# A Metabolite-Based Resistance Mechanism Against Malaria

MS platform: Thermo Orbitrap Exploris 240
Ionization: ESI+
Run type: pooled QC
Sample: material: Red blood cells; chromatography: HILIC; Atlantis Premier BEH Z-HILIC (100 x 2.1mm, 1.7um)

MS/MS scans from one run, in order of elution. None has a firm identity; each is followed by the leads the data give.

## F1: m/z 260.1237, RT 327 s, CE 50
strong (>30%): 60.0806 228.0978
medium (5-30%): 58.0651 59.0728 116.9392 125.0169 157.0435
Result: Precursor loses CH4O to 228.0978. Formula candidates: C10H18N3O5+, score 0.70. The first would be C10H17N3O5 as [M+H]+. Under C10H18N3O5+: assigned ions: 228.0978 C9H14N3O4+, 60.0806 C3H10N+, 58.0651 C3H8N+. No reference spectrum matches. The spectrum may be mixed.

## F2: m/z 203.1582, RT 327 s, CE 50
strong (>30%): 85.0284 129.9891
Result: Ion formula probably C9H20N3O2+. The selected precursor is its M+1 isotope peak.

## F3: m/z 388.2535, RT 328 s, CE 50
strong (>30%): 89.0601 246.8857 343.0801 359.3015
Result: Likely Octaethylene glycol, OCCOCCOCCOCCOCCOCCOCCOCCO (C16H34O9, [M+NH4]+). Much of the strong signal is not assigned to this ion.

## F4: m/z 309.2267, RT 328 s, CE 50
strong (>30%): 59.0492 [C3H7O+] 81.0448 122.0715 [C8H10O+•] 188.0538
medium (5-30%): 65.0365 220.1080
Result: Ion formula probably C15H33O6+. This scan alone may not settle the call. The spectrum may be mixed.
Candidates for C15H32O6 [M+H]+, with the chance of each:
- PPG (5), CC(O)COC(C)COC(C)COC(C)COC(C)CO 0.22
- 1,2,3-Tris((1-ethoxy)ethoxy)propane, CCOC(C)OCC(COC(C)OCC)OC(C)OCC 0.09
- not listed 0.69

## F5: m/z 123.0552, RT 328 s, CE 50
strong (>30%): 123.0552 [C6H7N2O+ precursor]
medium (5-30%): 76.0943 80.0492 [C5H6N+ loss of HNCO] 96.0447 [C5H6NO+ loss of HCN]
weak (<5%): 73.0893 78.0340 [C5H4N+ loss of CH3NO] 117.1079 117.1402
Result: [M+H]+ of C6H6N2O; a weak lead is Nicotinamide, NC(=O)c1cccnc1 or something close to it. Class: Pyridines and derivatives.
Candidates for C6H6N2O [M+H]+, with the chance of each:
- Nicotinamide, NC(=O)c1cccnc1 0.44
- not listed 0.56

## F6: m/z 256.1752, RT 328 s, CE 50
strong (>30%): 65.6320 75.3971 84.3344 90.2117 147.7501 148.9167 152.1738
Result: Ion formula probably C10H26NO6+. Another ion of the same compound would help confirm this. Much of the strong signal is not assigned to this ion.

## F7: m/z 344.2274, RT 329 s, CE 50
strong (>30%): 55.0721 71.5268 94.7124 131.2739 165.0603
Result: Ion formula probably C14H34NO8+. This scan alone may not settle the call. Much of the strong signal is not assigned to this ion.

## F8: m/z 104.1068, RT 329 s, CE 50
strong (>30%): 104.1068 [C5H14NO+ precursor]
medium (5-30%): 46.6025 58.0651 [C3H8N+ dimethyliminium] 60.0809 [C3H10N+ protonated trimethylamine] 94.6328
Result: Best structure, with high confidence: Choline, C[N+](C)(C)CCO (C5H14NO, [M]+). Class: Organonitrogen compounds.
Candidates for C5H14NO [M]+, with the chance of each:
- Choline, C[N+](C)(C)CCO 0.93
- not listed 0.07
